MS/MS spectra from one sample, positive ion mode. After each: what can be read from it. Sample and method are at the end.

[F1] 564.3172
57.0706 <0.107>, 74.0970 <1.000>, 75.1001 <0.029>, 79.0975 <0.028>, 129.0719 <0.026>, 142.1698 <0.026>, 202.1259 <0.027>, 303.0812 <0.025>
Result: Fragments with one fitting formula: 74.0970 C4H12N+. Tentative formulas, best first: C30H46NO9+ 0.46. Retention 8.1 min.

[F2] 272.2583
57.0705 <0.151> <C4H9+>, 58.0658 <0.352> <C3H8N+>, 68.0627 <0.010>, 68.0663 <0.006>, 71.0862 <0.094> <C5H11+>, 84.8873 <0.007>, 85.1016 <0.043> <C6H13+>, 102.0552 <0.007>, 104.0709 <0.382> <C4H10NO2+>, 272.2582 <1.000> <C16H34NO2+ (precursor)>
Result: Likely 2-(Dodecyldimethylammonio)acetate, CCCCCCCCCCCC[N+](C)(C)CC(=O)[O-] or a close isomer (C16H33NO2, [M+H]+). Class: Carboxylic acids and derivatives. Retention 8.1 min.
Ranked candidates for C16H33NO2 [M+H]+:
2-(Dodecyldimethylammonio)acetate, CCCCCCCCCCCC[N+](C)(C)CC(=O)[O-] 82%
none of these 18%

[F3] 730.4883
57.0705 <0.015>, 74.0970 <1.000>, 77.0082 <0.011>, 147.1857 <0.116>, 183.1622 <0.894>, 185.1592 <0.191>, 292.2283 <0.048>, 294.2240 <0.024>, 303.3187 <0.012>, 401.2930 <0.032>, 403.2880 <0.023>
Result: Tentative formulas, best first: C42H68NO9+ 0.54. The first would be C42H67NO9 as [M+H]+. Assuming C42H68NO9+: fragments: 292.2283 C18H30NO2+, 74.0970 C4H12N+. Retention 8.1 min.

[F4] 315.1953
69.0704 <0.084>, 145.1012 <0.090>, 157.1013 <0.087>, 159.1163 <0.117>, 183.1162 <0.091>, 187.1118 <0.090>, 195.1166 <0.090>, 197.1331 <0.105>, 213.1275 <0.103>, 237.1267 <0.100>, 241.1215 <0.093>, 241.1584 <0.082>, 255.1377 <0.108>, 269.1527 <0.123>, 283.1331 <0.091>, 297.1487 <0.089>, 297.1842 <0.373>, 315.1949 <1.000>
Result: Composition C20H27O3+; not identified further. Retention 8.1 min.

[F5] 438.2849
57.0705 <0.101> <C4H9+>, 74.0970 <1.000> <C4H12N+>, 217.9622 <0.082>, 217.9890 <0.143>, 303.3304 <0.048>
Result: Best ion formula, uncertain: C24H40NO6+. This scan alone may not settle the call. Retention 8.2 min.

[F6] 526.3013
57.0706 <0.113> <C4H9+>, 74.0970 <1.000> <C4H12N+>, 303.3393 <0.042>, 523.5804 <0.021>
Result: Best ion formula, uncertain: C27H44NO9+. This ion alone may not settle the call. Retention 8.2 min.

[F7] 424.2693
57.0704 <0.109> <C4H9+>, 73.9257 <0.026>, 74.0970 <1.000> <C4H12N+>, 217.2296 <0.253>, 303.3110 <0.034>, 303.3459 <0.059>
Result: Best ion formula, uncertain: C23H38NO6+. This scan alone may not settle the call. Retention 8.2 min.

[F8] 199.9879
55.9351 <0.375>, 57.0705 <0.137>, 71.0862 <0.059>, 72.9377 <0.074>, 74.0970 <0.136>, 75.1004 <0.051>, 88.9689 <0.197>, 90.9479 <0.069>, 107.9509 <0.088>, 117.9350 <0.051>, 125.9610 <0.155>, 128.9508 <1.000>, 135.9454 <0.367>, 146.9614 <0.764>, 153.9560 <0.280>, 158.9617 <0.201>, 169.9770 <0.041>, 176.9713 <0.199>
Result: Reads as inorganic or metal-containing ion. Retention 8.2 min.

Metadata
Source given for the study: environmental samples
Acquired on: Q Exactive
Sample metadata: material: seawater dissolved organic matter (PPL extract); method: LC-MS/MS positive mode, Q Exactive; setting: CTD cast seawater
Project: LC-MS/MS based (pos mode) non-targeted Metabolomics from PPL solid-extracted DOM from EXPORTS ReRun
Keywords: dom, EXPORTS, Marine Metabolomics
MassIVE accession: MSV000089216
